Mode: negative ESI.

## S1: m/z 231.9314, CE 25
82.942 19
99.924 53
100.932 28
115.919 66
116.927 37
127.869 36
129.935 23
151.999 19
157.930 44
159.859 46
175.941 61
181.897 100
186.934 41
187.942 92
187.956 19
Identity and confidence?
Likely inorganic or metal-containing ion. Estimated probability 0.80. Retention time: 8.0 min.

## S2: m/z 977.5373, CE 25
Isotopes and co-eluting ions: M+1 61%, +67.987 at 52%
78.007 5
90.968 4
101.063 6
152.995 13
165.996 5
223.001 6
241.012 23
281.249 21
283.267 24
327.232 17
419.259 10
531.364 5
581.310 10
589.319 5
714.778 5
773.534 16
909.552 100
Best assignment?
Ion formula C50H83NaO15P-; adduct and structure open. This ion alone may not settle the call. Retention time: 8.0 min.

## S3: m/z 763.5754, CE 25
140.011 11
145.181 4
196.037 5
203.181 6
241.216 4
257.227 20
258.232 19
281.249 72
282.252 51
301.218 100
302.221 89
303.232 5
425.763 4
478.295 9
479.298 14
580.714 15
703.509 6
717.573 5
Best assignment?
Probably HexCer 34:0;O3, C40H79NO9, as [M+HCOO]-. The selected precursor is its M+1 isotope peak. Estimated probability 0.73. The spectrum may be mixed. Retention time: 8.0 min.

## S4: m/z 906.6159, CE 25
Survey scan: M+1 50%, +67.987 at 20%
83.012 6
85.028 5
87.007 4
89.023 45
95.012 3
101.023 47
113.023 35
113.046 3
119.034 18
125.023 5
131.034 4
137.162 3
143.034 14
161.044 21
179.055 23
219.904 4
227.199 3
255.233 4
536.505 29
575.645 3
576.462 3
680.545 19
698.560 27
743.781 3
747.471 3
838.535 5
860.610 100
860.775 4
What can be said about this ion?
Mass differences fit CH2O2 to 860.610. Ion formula C47H88NO15-; adduct and structure open. Retention time: 8.1 min.

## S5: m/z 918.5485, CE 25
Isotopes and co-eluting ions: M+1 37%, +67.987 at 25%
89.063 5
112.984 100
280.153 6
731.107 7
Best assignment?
Tentative composition C48H82NNaO12P-. This ion alone may not settle the call. Retention time: 8.1 min.

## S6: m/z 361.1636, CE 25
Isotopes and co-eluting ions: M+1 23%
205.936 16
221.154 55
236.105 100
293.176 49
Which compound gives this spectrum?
C18H26NaO6-; most likely C17H26O4 as [M-H+HCOONa]-. No structure assigned. This ion alone may not settle the call. Estimated probability 0.84. Retention time: 8.1 min.

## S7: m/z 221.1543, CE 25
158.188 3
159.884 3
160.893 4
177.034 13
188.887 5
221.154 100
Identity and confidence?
Tentative composition C14H21O2-. Possibly formed in the source. Retention time: 8.1 min.

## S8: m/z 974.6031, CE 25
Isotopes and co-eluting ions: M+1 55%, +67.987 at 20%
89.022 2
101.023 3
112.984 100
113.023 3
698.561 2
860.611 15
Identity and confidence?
Tentative composition C48H87F3NO15-. This ion alone may not settle the call. Retention time: 8.1 min.

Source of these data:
Mass spectrometer: Thermo Q Exactive Orbitrap
Sample: method: negative ion mode; run type: pooled QC; sample source: Renal cancer cells (RCC4) Factor Value[Ion; material: Renal cancer cells (RCC4)
Title: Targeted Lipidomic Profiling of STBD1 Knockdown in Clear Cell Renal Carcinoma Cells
